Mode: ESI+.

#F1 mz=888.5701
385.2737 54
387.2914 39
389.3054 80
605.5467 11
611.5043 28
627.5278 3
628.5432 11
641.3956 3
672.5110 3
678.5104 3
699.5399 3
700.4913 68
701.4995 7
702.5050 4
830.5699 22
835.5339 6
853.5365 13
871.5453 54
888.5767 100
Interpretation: Best ion formula, uncertain: C50H81NO10P+. The selected precursor is its M+2 isotope peak. Confidence 0.58. tR 5.2 min.

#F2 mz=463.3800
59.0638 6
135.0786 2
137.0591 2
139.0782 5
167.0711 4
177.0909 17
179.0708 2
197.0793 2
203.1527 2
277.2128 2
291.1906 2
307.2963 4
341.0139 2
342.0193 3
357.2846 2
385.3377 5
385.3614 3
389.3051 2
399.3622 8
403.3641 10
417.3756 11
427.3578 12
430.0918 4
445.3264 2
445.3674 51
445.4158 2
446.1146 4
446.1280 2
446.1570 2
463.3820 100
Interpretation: Formula candidates: C29H51O4+ 0.75. If right, neutral C29H50O4, [M+H]+. Under C29H51O4+: peaks explained: 445.3674 C29H49O3+, 427.3578 C29H47O2+, 399.3622 C28H47O+, 177.0909 C11H13O2+, 167.0711 C9H11O3+. Precursor loses H2O to 445.3674, 2 H2O to 427.3578, CH2O2 to 417.3756, CH2O2 + H2O to 399.3622. tR 5.2 min.

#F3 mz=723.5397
184.0713 1
540.4738 13
664.4651 18 C36H68NNaO6P+ (C3H9N lost)
723.5416 100 C39H77N2NaO6P+ precursor
Interpretation: C39H77N2NaO6P+; most likely C39H77N2O6P as [M+Na]+. No structure assigned. Likely class: Sphingolipids. Confidence 0.84. tR 5.2 min.

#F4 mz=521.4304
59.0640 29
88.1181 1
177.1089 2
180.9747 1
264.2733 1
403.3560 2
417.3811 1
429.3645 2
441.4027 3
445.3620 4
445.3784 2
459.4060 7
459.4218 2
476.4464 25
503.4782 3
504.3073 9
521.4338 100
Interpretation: Best ion formula, uncertain: C31H57N2O4+. This ion alone may not settle the call. tR 5.3 min.

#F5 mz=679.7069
184.0725 3
340.3573 100 C22H46NO+
679.7072 26 C44H91N2O2+ precursor
Interpretation: Best ion formula, uncertain: C44H91N2O2+. Confidence 0.58. tR 5.3 min.

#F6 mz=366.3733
55.0578 1
57.0736 1
69.0719 2
71.0868 1
81.0711 1
83.0864 2 C6H11+
95.0862 2 C7H11+
97.1021 2 C7H13+
100.0757 1
109.1008 1 C8H13+
111.0805 1 C7H11O+
111.1165 1 C8H15+
114.0900 1
121.1012 2 C9H13+
123.1155 1
125.0954 1 C8H13O+
128.1074 1 C7H14NO+
135.1165 3 C10H15+
139.1107 1 C9H15O+
149.1318 2 C11H17+
163.1485 1 C12H19+
177.1626 1 C13H21+
184.1661 1
198.1843 1 C12H24NO+
212.1993 1
226.2172 1 C14H28NO+
240.2319 1 C15H30NO+
254.2473 1 C16H32NO+
268.2623 1 C17H34NO+ (C7H14 lost)
279.0923 1
282.2803 2 C18H36NO+ (C6H12 lost)
296.2941 1 C19H38NO+ (C5H10 lost)
310.3103 1 C20H40NO+ (C4H8 lost)
331.3362 10 C24H43+ (H2O + NH3 lost)
349.3468 21 C24H45O+ (NH3 lost)
366.3728 100 C24H48NO+ precursor
Interpretation: Ion formula C24H48NO+; adduct and structure open. Likely class: Fatty Acyls. A better scan would help confirm this. Confidence 0.92. tR 5.3 min.

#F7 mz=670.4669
119.0861 19 C9H11+
267.2686 3
413.3274 13 C24H45O5+
515.3740 9 C32H51O5+
519.3694 4
529.4666 5
533.3823 20 C32H53O6+
653.4415 100 C40H61O7+ (NH3 lost)
670.4689 71 C40H64NO7+ precursor
Interpretation: C40H64NO7+; most likely C40H60O7 as [M+NH4]+. No structure assigned. Confidence 0.79. tR 5.4 min.
Structure candidates for C40H60O7 [M+NH4]+, most likely first: CCCCCCCCCCCCCCCCCC(=O)OCC(O)C1OC(c2ccc(C)cc2)OC2COC(c3ccc(C)cc3)OC21 (0.30); CCCCCCCCCCCCCCCCCC(=O)OCC(O)C1OC(c2ccc(C)c(C)c2)OC2COC(c3ccccc3)OC21 (in silico) (0.03); CCCCCCCCCCCCCCCC(=O)OCC(O)C1OC(c2ccc(CC)cc2)OC2COC(c3ccc(CC)cc3)OC21 (in silico) (0.03); something else (0.64)

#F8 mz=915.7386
469.3646 100
637.5195 7
638.5214 51 C40H71NaO4+•
655.5555 5
699.5347 19 C45H72NaO4+
714.5020 3
715.4964 3
727.5051 11
730.5397 8
731.5497 3
857.5902 34
898.5603 23
915.7345 44 C58H100NaO6+ precursor
Interpretation: C58H100NaO6+; most likely C29H50O3 as [2M+Na]+. No structure assigned. This ion alone may not settle the call. Confidence 0.74. tR 5.5 min.

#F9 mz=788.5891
184.0727 13
730.5369 100 C40H77NO8P+ (C2H6N2 lost)
788.5901 22 C42H83N3O8P+ precursor
Interpretation: Best ion formula, uncertain: C42H83N3O8P+. Confidence 0.58. tR 5.5 min.
Structure candidates for C42H82N3O8P [M+H]+, most likely first: CCCCCCCCCCCCCCCC(=O)OCC(COP(=O)([O-])OCC[N+](C)(C)C)OC(=O)CCCCCCCCCCCCC1(CCCC)N=N1 (0.14); CCCCCCCCCCCCCCCCCC(=O)OCC(COP(=O)([O-])OCC[N+](C)(C)C)OC(=O)CCCCCCCCCCC1(CCCC)N=N1 (0.05); CCCCCCCCCCCCCCCCCC(=O)OCC(COP(=O)([O-])OCC[N+](C)(C)C)OC(=O)CCCCC1(CCCCCCCCCC)N=N1 (0.03); something else (0.78)

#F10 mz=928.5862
651.5334 100
911.5632 17 C49H84O13P+ (NH3 lost)
928.5850 30 C49H87NO13P+ precursor
Interpretation: Tentatively the lipid PI 40:6 (C49H83O13P, [M+NH4]+). Confidence 0.58. tR 5.5 min.

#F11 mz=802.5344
146.9814 1 C2H5NaO4P+
184.0725 1
412.4149 1 C26H54NO2+
597.4899 1
619.4691 11
743.4630 12 C41H69NaO8P+ (C3H9N lost)
802.5370 100 C44H78NNaO8P+ precursor
Interpretation: Probably PC 36:5, C44H78NO8P, as [M+Na]+. Confidence 0.86. tR 5.6 min.

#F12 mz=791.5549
575.5013 100
602.5207 28
774.5269 19 C41H77NO10P+ (NH3 lost)
791.5547 20 C41H80N2O10P+ precursor
Interpretation: Best ion formula, uncertain: C41H80N2O10P+. This ion alone may not settle the call. Confidence 0.54. tR 5.6 min.

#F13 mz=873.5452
184.0733 6
327.2852 6
611.5429 13 C41H71O3+
612.5369 6
613.5203 100 C40H69O4+
629.5477 4
630.5470 11
657.5251 11
730.5321 8
756.5558 31
813.4453 6
813.4921 25 C43H74O12P+ (C3H8O lost)
829.5253 4
856.5781 4
Interpretation: Probably PI 37:4, C46H81O13P, as [M+H]+. A better scan would help confirm this. Confidence 0.84. tR 5.7 min.

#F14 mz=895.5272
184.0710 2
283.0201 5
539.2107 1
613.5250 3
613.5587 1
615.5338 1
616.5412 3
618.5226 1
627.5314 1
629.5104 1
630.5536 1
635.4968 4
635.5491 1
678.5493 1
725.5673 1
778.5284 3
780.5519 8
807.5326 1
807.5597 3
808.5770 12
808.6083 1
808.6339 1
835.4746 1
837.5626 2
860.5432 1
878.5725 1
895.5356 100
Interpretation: Best ion formula, uncertain: C46H81NaO13P+. tR 5.7 min.

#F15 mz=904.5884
627.5333 100 C41H71O4+
887.5594 16 C47H84O13P+ (NH3 lost)
904.5900 25 C47H87NO13P+ precursor
Interpretation: Probably PI 38:4, C47H83O13P, as [M+NH4]+. Confidence 0.82. tR 5.7 min.

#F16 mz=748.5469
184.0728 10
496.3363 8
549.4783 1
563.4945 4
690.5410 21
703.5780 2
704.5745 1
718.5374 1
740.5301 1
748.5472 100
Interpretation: Formula candidates: C40H79NO9P+ 0.63. If right, neutral C40H78NO9P, [M+H]+. Under C40H79NO9P+: peaks explained: 718.5374 C39H77NO8P+, 690.5410 C38H77NO7P+, 496.3363 C24H51NO7P+, 184.0728 C5H15NO4P+. tR 5.7 min.

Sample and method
Organism: Homo sapiens
Study design: Glioblastoma stem-like cells (GSC 8-11) were transduced with lentiviral shRNA against ACADM (two hairpins) or a scrambled control to see how lipid levels change when ACADM is knocked down. Each sample was split into four replicates for lipidomics.
Strain: GSC 8-11
Genotype: ACADM knockdown (shACADM4)
Material: cultured cells
Dataset: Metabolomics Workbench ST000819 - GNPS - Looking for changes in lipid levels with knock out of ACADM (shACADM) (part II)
